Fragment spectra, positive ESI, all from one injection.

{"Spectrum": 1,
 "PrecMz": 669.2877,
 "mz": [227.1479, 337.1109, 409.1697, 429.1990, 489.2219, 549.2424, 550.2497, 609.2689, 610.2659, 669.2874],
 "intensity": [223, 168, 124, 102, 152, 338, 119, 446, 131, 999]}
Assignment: Tentative composition C34H46NaO12+. Estimated probability 0.66. tR 5.3 min.
Peaks:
489.2219: C28H34NaO6+ loss of C6H12O6
669.2874: C34H46NaO12+ precursor

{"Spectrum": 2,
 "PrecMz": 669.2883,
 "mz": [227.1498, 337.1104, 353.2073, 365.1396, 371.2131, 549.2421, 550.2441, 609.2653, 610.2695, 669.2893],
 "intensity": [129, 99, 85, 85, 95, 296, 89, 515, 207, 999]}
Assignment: Tentative composition C34H46NaO12+. Estimated probability 0.66. tR 5.4 min.
Peaks:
609.2653: C32H42NaO10+ loss of C2H4O2
669.2893: C34H46NaO12+ precursor

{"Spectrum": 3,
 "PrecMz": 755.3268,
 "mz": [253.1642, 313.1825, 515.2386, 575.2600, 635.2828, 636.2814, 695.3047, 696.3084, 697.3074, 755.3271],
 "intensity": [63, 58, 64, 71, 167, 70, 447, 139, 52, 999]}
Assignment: Losses from the precursor: C2H4O2 to 695.3047, C6H12O6 to 575.2600. tR 5.5 min.

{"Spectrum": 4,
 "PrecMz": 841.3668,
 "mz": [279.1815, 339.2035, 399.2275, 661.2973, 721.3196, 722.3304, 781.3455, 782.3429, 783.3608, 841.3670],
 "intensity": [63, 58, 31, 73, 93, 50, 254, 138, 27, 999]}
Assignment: Losses from the precursor: C2H4O2 to 781.3455, C6H12O6 to 661.2973. tR 5.7 min.

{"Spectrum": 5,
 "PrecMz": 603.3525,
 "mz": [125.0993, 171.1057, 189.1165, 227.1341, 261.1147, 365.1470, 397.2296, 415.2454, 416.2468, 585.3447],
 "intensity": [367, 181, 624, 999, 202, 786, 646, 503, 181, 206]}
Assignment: Losses from the precursor: H2O to 585.3447. tR 5.8 min.

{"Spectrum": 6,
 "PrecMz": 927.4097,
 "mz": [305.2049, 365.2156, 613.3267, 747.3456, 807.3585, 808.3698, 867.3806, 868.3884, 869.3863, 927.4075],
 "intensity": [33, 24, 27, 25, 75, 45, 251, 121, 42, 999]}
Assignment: Losses from the precursor: C2H4O2 to 867.3806, C6H12O6 to 747.3456. tR 5.9 min.

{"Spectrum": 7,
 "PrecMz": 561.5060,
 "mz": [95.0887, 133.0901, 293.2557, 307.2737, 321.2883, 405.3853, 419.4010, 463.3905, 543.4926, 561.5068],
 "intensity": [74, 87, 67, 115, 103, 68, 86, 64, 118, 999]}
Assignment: Losses from the precursor: H2O to 543.4926. tR 6.8 min.

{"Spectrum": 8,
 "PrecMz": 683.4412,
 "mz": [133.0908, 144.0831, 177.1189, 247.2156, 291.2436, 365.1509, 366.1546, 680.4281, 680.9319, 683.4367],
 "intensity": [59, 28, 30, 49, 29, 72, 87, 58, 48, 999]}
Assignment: Tentative composition C35H64NaO11+. A better scan would help confirm this. tR 6.9 min.

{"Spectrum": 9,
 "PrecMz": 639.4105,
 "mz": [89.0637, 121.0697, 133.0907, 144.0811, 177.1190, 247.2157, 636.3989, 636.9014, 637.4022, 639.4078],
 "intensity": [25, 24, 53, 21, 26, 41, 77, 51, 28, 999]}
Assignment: Tentative composition C33H60NaO10+. A better scan would help confirm this. tR 6.9 min.

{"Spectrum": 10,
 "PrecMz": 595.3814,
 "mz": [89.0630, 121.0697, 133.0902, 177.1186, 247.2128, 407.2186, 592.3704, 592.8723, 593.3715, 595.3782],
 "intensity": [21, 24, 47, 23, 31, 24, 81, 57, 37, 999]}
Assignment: Tentative composition C31H56NaO9+. A better scan would help confirm this. tR 7.0 min.

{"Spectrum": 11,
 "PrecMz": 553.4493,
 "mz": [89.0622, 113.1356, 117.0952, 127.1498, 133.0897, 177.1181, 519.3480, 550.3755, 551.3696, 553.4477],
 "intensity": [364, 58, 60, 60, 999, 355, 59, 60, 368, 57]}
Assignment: Tentative composition C28H61N2O8+. This ion alone may not settle the call. Much of the strong signal is not assigned to this ion. tR 7.3 min.

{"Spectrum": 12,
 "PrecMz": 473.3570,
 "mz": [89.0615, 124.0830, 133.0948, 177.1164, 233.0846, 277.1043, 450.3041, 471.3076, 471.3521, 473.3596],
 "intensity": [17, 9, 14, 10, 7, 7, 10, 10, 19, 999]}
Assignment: Tentative composition C30H49O4+. A better scan would help confirm this. tR 7.3 min.

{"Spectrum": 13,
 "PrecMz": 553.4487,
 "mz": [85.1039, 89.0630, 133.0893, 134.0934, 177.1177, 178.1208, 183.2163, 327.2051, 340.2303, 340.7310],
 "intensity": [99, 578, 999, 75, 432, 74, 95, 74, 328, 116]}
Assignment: Tentative composition C28H61N2O8+. This ion alone may not settle the call. Estimated probability 0.63. tR 7.4 min.
Peaks:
327.2051: C14H31O8+
340.2303: C15H34NO7+

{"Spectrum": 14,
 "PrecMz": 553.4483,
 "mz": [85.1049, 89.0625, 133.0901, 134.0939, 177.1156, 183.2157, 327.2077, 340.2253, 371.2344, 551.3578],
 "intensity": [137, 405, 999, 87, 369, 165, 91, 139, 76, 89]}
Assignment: Tentative composition C28H61N2O8+. This ion alone may not settle the call. Estimated probability 0.71. tR 7.5 min.

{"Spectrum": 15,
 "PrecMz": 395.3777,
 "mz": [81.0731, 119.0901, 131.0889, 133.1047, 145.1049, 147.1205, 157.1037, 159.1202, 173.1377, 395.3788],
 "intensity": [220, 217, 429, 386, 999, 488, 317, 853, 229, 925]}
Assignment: No confident match or formula. tR 7.7 min.

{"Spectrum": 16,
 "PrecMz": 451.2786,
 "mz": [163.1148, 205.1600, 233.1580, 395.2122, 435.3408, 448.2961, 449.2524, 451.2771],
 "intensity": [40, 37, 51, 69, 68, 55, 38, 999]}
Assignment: Tentative composition C27H40NaO4+. This ion alone may not settle the call. tR 7.8 min.

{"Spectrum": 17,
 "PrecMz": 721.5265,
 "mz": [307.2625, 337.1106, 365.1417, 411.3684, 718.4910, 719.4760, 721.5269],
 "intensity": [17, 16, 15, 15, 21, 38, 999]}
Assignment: Tentative composition C40H74NaO9+. This ion alone may not settle the call. tR 8.0 min.

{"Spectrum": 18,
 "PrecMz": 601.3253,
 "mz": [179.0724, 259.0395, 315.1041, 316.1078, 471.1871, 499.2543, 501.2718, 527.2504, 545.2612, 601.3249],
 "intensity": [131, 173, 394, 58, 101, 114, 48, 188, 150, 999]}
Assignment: Losses from the precursor: C4H8 to 545.2612. Formula candidates: C30H49O12+ (score 0.20, explains 95%). tR 8.2 min.

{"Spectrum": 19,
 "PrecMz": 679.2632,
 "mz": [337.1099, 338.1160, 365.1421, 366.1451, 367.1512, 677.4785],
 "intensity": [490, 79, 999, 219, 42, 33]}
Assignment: Formula candidates: C33H43O15+ (score 0.24, explains 91%). tR 8.7 min.

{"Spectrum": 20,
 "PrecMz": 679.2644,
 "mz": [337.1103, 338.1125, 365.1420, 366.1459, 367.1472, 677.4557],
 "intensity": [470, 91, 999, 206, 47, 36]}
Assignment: Formula candidates: C33H43O15+ (score 0.21, explains 94%). tR 8.7 min.

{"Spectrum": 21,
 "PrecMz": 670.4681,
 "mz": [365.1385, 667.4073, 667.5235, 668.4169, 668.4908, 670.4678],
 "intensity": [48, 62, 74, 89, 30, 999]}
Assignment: Tentative composition C38H65NNaO7+. This ion alone may not settle the call. tR 8.7 min.

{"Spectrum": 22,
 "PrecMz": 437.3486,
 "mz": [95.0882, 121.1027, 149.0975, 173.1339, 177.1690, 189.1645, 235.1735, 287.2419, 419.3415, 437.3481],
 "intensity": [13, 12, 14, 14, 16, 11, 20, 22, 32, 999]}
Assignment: By mass alone: 121.1027 C9H13+. tR 8.8 min.

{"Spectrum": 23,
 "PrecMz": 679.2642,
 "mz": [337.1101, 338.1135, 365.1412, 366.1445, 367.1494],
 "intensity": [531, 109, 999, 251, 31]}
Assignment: Formula candidates: C33H43O15+ (score 0.30, explains 90%). tR 8.9 min.

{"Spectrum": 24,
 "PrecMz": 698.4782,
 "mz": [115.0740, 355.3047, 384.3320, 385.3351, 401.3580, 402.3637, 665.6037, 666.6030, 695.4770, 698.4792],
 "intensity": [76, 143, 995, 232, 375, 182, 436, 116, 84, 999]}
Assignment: Tentative composition C38H69NO8P+. A better scan would help confirm this. tR 9.1 min.

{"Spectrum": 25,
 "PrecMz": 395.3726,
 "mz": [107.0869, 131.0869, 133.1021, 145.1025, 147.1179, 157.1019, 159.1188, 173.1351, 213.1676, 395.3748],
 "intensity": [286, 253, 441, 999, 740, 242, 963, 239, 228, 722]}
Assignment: By mass alone: 107.0869 C8H11+. tR 9.2 min.

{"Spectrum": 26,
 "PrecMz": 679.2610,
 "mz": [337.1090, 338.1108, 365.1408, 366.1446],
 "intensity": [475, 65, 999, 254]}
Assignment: Formula candidates: C33H43O15+ (score 0.41, explains 83%). tR 9.3 min.

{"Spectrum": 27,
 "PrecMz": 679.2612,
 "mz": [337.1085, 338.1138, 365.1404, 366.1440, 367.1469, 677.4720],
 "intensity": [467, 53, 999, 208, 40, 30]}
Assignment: Formula candidates: C33H43O15+ (score 0.47, explains 82%). tR 9.3 min.

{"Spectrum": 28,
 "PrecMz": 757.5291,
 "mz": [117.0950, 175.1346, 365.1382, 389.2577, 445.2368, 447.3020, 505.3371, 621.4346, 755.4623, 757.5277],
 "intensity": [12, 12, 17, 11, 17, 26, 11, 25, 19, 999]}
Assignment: Tentative composition C42H75N2NaO6P+. This ion alone may not settle the call. Estimated probability 0.80. tR 9.3 min.

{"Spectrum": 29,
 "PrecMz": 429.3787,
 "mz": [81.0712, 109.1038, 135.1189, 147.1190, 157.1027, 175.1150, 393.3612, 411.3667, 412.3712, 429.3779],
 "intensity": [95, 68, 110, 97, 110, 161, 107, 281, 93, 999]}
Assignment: The ion is C29H49O2+. A better scan would help confirm this. tR 9.4 min.

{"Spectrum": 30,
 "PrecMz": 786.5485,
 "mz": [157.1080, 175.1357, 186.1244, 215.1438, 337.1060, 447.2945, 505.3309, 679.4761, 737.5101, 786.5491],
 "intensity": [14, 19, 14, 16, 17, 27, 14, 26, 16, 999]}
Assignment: Tentative composition C44H78NNaO7P+. This ion alone may not settle the call. Estimated probability 0.57. tR 9.5 min.
Peaks:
186.1244: C11H17NNa+
215.1438: C15H19O+
786.5491: C44H78NNaO7P+ precursor

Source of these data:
Organism or sample type: Homo sapiens
Acquired on: maXis
Preparation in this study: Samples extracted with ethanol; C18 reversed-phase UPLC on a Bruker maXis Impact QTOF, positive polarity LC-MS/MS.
Clinical group: healthy late preterm infant
Method: C18 RP-UPLC maXis Impact positive mode
Material: skin swab
